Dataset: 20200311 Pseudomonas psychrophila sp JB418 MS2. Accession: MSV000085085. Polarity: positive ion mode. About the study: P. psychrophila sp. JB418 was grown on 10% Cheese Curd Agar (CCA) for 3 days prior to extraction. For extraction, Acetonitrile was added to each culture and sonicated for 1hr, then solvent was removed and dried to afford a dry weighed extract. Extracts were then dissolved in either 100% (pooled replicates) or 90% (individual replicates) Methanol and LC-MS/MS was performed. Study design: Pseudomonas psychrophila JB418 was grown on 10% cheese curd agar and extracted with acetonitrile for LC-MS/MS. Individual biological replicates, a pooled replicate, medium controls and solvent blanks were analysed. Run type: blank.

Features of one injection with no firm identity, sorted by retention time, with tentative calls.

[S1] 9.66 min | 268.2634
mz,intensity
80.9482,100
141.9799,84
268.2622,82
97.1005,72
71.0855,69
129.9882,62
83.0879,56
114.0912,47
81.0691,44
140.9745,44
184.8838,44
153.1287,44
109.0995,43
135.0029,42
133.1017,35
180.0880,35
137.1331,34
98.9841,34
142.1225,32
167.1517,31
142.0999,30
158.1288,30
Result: Best ion formula, uncertain: C17H34NO+. Some main peaks are unassigned, so the spectrum may be mixed.

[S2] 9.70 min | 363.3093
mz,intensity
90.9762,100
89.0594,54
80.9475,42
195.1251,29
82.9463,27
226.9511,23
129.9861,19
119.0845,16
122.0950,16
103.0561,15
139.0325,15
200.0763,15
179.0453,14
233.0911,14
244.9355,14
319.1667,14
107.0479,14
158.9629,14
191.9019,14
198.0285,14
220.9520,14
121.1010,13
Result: Best ion formula, uncertain: C20H43O5+. This spectrum alone may not be enough to confirm it. Some main peaks are unassigned, so the spectrum may be mixed.

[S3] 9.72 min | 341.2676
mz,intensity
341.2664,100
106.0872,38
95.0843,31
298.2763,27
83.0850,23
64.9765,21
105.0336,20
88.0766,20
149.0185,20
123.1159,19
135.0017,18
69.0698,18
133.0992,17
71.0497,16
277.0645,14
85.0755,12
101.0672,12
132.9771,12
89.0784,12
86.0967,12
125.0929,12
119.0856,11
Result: Unassigned.
